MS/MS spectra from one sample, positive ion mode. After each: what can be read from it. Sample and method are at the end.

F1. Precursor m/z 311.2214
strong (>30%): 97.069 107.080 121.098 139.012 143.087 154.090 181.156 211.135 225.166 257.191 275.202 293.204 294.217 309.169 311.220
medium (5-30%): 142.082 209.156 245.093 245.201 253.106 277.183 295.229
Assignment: Ion formula C18H31O4+; adduct and structure open. A better scan would help confirm this. Some main peaks are unassigned, so the spectrum may be mixed. Retention time: 4.5 min.

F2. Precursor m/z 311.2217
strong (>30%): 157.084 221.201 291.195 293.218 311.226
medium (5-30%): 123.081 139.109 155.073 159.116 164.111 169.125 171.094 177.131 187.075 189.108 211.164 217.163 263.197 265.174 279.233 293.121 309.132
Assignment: No annotation. Retention time: 4.5 min.

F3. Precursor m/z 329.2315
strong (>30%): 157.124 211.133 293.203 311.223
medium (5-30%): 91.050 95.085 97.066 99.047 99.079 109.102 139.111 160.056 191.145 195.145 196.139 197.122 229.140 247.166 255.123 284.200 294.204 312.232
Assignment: Best ion formula, uncertain: C18H33O5+. Some main peaks are unassigned, so the spectrum may be mixed. Retention time: 4.4 min.

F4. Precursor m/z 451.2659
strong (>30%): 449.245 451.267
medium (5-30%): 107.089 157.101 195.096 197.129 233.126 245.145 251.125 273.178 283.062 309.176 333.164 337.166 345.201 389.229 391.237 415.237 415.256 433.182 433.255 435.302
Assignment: Best ion formula, uncertain: C23H40NaO7+. This spectrum alone may not be enough to confirm it. Some main peaks are unassigned, so the spectrum may be mixed. Retention time: 4.3 min.

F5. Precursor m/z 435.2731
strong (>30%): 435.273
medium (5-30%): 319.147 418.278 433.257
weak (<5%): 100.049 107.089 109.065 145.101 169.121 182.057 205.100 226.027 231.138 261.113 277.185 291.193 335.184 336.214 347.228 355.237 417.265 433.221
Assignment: Losses from the precursor: H2O to 417.265. Fragments with one fitting formula: 145.101 C11H13+, 100.049 C3H6N3O+. Retention time: 4.1 min.

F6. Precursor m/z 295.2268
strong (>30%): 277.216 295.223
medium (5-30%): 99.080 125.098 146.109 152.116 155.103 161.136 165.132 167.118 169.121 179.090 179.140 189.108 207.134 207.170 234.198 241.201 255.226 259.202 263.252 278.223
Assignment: Losses from the precursor: H2O to 277.216. Formula candidates: C18H31O3+ 0.86. The first would be C18H30O3 as [M+H]+. Assuming C18H31O3+: peaks explained: 277.216 C18H29O2+, 169.121 C10H17O2+, 99.080 C6H11O+. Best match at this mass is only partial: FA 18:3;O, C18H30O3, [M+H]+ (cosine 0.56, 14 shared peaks). Retention time: 4.2 min.

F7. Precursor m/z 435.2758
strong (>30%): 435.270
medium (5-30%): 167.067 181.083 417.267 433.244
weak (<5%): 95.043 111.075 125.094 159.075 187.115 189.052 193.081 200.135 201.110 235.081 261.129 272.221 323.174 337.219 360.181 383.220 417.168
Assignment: Best ion formula, uncertain: C25H39O6+. A better scan would help confirm this. Retention time: 4.2 min.

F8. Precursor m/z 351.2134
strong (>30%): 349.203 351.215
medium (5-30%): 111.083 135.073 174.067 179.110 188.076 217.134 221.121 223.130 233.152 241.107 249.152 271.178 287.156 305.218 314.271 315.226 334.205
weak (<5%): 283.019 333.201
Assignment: Best ion formula, uncertain: C20H31O5+. A better scan would help confirm this. Retention time: 4.5 min.

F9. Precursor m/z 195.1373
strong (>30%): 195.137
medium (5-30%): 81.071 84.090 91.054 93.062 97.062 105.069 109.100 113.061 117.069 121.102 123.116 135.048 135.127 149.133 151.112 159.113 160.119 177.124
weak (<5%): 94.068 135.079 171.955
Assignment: Likely formula C12H18O2 ([M+H]+, ion C12H19O2+). Retention time: 4.2 min.
Peak assignments: 81.071: C6H9+; 91.054: C7H7+; 105.069: C8H9+ (loss of C4H10O2); 109.100: C8H13+ (loss of C4H6O2); 117.069: C9H9+ (loss of C3H10O2); 121.102: C9H13+ (loss of C3H6O2); 123.116: C9H15+ (loss of C3H4O2); 135.079: C9H11O+ (loss of C3H8O); 149.133: C11H17+ (loss of CH2O2); 151.112: C10H15O+ (loss of C2H4O); 195.137: precursor
Possible structures for C12H18O2 [M+H]+ (probability): Sedanolide, CCCCC1OC(=O)C2=CCCCC21 (0.32); Cnidilide, CCCCC1OC(=O)C2C=CCCC12 (0.13); 5-(3,3-dimethylcyclopentyl)-3-methylideneoxolan-2-one, C=C1CC(C2CCC(C)(C)C2)OC1=O (0.11); C=C1C(=O)OCC2CCCCC12CC (0.08); something else (0.36)

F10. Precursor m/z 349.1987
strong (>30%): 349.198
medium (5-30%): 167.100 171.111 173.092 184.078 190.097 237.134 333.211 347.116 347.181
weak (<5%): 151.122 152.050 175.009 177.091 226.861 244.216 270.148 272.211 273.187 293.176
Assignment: Best ion formula, uncertain: C20H29O5+. A better scan would help confirm this. Retention time: 4.1 min.

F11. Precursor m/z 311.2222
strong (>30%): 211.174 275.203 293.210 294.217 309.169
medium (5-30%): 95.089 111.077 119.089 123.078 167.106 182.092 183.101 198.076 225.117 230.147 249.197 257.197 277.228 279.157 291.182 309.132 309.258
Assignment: Likely formula C18H30O4 ([M+H]+, ion C18H31O4+). Some main peaks are unassigned, so the spectrum may be mixed. Retention time: 4.3 min.

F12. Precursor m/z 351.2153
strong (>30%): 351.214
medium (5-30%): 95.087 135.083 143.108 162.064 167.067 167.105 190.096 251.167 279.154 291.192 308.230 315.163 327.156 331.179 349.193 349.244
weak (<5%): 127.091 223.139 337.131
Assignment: Best ion formula, uncertain: C20H31O5+. A better scan would help confirm this. Retention time: 4.3 min.

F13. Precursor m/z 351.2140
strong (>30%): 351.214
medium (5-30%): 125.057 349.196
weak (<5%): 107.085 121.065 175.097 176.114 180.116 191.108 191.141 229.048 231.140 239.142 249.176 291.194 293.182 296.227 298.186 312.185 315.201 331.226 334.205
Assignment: Best ion formula, uncertain: C20H31O5+. A better scan would help confirm this. Retention time: 4.4 min.

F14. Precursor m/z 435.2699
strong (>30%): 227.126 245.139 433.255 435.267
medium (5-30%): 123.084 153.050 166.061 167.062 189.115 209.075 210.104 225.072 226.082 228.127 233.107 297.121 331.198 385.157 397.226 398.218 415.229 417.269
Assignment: Formula candidates: C20H39N2O8+ 0.08. Retention time: 4.3 min.

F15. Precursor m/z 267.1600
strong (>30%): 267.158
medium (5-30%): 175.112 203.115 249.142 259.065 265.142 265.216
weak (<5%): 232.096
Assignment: Best ion formula, uncertain: C15H23O4+. A better scan would help confirm this. Retention time: 4.3 min.

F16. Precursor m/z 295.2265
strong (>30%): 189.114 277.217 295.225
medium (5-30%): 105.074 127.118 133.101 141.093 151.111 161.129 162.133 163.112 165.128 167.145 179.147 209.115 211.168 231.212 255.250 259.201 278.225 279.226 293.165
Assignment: Likely formula C18H30O3 ([M+H]+, ion C18H31O3+). Retention time: 4.1 min.
Peak assignments: 133.101: C10H13+; 151.111: C10H15O+; 163.112: C11H15O+; 165.128: C11H17O+; 211.168: C13H23O2+ (loss of C5H8O); 231.212: C17H27+ (loss of CH2O2 + H2O); 277.217: C18H29O2+ (loss of H2O); 295.225: precursor

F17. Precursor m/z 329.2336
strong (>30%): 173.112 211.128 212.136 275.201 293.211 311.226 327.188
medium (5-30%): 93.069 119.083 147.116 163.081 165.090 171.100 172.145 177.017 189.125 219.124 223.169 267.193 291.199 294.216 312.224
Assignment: Ion formula C18H33O5+; adduct and structure open. A better scan would help confirm this. Some main peaks are unassigned, so the spectrum may be mixed. Retention time: 4.4 min.

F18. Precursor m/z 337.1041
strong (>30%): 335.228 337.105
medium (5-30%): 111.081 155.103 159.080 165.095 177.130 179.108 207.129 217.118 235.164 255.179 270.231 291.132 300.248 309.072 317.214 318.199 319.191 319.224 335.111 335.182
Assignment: Ion formula C18H18NaO5+; adduct and structure open. Another ion of the same compound would help confirm this. Retention time: 4.5 min.

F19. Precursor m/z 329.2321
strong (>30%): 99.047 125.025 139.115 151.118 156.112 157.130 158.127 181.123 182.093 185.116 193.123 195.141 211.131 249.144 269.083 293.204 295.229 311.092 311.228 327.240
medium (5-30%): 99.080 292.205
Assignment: Ion formula C18H33O5+; adduct and structure open. A better scan would help confirm this. Some main peaks are unassigned, so the spectrum may be mixed. Retention time: 4.5 min.

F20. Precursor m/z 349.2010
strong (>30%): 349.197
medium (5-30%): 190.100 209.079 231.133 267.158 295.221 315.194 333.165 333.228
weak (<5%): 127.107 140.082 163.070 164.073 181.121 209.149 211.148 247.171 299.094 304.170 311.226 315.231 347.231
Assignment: Best ion formula, uncertain: C20H29O5+. Retention time: 4.1 min.

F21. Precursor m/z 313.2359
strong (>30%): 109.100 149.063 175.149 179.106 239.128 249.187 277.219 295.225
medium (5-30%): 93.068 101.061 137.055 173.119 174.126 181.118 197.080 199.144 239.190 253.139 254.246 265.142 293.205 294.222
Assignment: Likely formula C18H32O4 ([M+H]+, ion C18H33O4+). Some main peaks are unassigned, so the spectrum may be mixed. Retention time: 4.2 min.

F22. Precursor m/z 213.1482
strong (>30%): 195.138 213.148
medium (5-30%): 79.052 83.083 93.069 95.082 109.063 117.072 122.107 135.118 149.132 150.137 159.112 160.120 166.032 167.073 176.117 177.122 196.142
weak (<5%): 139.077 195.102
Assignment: Likely formula C12H20O3 ([M+H]+, ion C12H21O3+). Retention time: 4.2 min.

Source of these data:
Species: Homo sapiens
Instrument: maXis
Preparation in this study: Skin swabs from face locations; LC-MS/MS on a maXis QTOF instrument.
Run details: time: day 14, 24 hours after use; material: facial skin swab; treatment: Colgate facial cleanser
Data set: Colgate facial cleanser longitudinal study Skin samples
